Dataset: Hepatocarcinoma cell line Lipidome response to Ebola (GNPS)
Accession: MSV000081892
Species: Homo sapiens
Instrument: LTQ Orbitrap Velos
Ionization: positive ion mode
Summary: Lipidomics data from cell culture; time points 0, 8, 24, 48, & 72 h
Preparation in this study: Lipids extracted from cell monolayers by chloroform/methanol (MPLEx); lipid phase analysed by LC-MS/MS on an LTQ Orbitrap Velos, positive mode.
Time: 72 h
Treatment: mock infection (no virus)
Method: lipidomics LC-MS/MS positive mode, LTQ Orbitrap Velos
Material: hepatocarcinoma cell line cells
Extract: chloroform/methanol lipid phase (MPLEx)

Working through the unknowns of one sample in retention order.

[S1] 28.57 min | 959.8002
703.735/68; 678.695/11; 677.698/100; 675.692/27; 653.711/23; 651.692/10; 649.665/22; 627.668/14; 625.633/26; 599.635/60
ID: Tentative composition C61H108NaO6+.
Fragment ions: 649.665: C47H85+ | 677.698: C49H89+ | 703.735: C48H95O2+

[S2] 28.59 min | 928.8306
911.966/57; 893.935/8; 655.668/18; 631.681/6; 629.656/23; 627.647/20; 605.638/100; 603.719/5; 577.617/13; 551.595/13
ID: Tentative composition C59H110NO6+. Some main peaks are unassigned, so the spectrum may be mixed.

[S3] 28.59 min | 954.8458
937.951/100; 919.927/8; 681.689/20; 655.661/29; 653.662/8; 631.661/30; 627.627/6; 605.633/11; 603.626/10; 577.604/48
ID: Tentative composition C61H112NO6+.

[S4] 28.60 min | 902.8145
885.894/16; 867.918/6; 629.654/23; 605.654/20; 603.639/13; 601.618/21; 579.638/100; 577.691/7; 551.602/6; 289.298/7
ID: Composition C57H108NO6+; not identified further. This scan alone may not settle the call.

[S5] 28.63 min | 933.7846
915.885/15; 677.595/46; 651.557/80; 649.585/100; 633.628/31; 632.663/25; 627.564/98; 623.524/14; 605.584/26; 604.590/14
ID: Tentative composition C59H106NaO6+. This scan alone may not settle the call.

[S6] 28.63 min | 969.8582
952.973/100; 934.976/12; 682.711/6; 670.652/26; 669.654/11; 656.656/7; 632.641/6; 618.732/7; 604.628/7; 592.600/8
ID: Tentative composition C61H113N2O6+. This ion alone may not settle the call. Some main peaks are unassigned, so the spectrum may be mixed.

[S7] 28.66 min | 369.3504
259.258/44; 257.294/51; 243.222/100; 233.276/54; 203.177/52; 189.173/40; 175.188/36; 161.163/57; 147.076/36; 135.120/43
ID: Tentative composition C27H45+. This scan alone may not settle the call. Some main peaks are unassigned, so the spectrum may be mixed.

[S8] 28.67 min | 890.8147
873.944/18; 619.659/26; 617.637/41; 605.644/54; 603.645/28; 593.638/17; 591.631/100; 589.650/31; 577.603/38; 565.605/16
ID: Tentative composition C56H108NO6+.

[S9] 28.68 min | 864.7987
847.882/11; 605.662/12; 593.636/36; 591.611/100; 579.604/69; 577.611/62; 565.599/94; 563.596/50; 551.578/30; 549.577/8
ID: Tentative composition C54H106NO6+.

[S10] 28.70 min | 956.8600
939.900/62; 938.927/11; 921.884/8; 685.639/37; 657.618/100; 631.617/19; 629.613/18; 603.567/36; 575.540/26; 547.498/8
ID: Tentative composition C61H114NO6+. Estimated probability 0.85.
Fragment ions: 575.540: C38H71O3+ | 629.613: C42H79NO2+• | 657.618: C44H81O3+ | 685.639: C45H83NO3+•

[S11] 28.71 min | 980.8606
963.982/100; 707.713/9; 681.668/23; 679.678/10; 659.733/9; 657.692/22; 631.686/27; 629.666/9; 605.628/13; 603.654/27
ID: Tentative composition C63H114NO6+.

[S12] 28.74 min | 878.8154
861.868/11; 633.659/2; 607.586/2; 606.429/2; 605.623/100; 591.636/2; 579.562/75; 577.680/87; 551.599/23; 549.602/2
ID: Tentative composition C55H108NO6+.

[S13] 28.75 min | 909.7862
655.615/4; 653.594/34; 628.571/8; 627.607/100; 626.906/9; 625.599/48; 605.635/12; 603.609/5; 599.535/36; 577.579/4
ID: C57H106NaO6+; most likely C57H106O6 as [M+Na]+. No structure assigned. Likely class: Glycerolipids. This scan alone may not settle the call. Estimated probability 0.89.
Fragment ions: 599.535: C38H72NaO3+ | 603.609: C41H79O2+

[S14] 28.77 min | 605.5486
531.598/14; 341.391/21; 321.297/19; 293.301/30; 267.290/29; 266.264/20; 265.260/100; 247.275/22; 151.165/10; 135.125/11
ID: Composition C39H73O4+; not identified further. This scan alone may not settle the call.

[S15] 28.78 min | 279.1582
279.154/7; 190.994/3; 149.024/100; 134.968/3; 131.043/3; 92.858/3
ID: C16H23O4+; most likely C16H22O4 as [M+H]+. No structure assigned. Likely class: Benzene and substituted derivatives. Estimated probability 0.77.
Chance of each structure for C16H22O4 [M+H]+: Diisobutyl phthalate, CC(C)COC(=O)c1ccccc1C(=O)OCC(C)C 0.27 | Dibutyl phthalate, CCCCOC(=O)c1ccccc1C(=O)OCCCC 0.07 | Octyl hydrogen phthalate, CCCCCCCCOC(=O)c1ccccc1C(=O)O 0.07 | other 0.59
Fragment ions: 149.024: C8H5O3+ loss of C8H18O

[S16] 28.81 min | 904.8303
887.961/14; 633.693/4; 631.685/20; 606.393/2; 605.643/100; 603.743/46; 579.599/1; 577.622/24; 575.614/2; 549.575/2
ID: Composition C57H110NO6+; not identified further. This scan alone may not settle the call.

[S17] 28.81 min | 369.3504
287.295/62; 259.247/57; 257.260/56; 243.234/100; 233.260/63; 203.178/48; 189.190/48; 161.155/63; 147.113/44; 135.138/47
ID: Tentative composition C27H45+. This scan alone may not settle the call. Some main peaks are unassigned, so the spectrum may be mixed.

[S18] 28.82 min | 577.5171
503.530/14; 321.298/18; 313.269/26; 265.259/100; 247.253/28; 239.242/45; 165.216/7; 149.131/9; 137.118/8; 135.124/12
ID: Composition C37H69O4+; not identified further. This scan alone may not settle the call. Some main peaks are unassigned, so the spectrum may be mixed.

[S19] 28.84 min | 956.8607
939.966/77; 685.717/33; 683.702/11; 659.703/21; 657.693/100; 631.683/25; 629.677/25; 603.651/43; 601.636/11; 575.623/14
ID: Tentative composition C61H114NO6+. This scan alone may not settle the call.

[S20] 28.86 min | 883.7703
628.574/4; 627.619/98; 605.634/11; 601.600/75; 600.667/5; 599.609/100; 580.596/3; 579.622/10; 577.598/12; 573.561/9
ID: Composition C55H104NaO6+; not identified further. This scan alone may not settle the call.

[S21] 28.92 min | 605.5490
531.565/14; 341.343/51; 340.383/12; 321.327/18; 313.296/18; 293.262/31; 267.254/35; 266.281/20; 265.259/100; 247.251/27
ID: Tentative composition C39H73O4+. This scan alone may not settle the call.

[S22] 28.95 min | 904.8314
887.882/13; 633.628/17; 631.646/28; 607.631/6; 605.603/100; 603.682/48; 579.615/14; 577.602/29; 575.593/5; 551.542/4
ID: Composition C57H110NO6+; not identified further. This scan alone may not settle the call.

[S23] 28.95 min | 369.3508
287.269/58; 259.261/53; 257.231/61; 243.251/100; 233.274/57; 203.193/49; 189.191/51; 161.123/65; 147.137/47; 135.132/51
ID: Tentative composition C27H45+. This scan alone may not settle the call. Some main peaks are unassigned, so the spectrum may be mixed.

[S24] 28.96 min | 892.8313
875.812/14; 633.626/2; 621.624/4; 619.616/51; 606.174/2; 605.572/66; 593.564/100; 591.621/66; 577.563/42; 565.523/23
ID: Composition C56H110NO6+; not identified further. This scan alone may not settle the call.

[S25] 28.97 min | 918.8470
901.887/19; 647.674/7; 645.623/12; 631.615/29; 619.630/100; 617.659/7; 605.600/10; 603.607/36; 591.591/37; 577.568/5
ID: Tentative composition C58H112NO6+.

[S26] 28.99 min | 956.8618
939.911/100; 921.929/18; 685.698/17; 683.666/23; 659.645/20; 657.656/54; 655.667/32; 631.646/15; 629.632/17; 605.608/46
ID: Tentative composition C61H114NO6+.

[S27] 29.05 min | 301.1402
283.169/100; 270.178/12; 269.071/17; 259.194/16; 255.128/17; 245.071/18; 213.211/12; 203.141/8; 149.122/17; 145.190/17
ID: Composition C16H22NaO4+; not identified further. This ion alone may not settle the call. Some main peaks are unassigned, so the spectrum may be mixed.

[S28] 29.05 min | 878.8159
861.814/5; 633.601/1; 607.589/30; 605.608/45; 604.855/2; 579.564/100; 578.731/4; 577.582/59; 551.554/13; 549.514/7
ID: Tentative composition C55H108NO6+. This scan alone may not settle the call.

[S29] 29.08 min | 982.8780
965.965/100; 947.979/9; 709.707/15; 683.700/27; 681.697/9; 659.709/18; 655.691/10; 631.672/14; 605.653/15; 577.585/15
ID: Tentative composition C63H116NO6+.

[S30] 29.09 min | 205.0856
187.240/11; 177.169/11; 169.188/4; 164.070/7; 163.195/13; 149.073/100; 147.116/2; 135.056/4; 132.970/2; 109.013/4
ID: Composition C12H13O3+; not identified further. This scan alone may not settle the call. Some main peaks are unassigned, so the spectrum may be mixed.
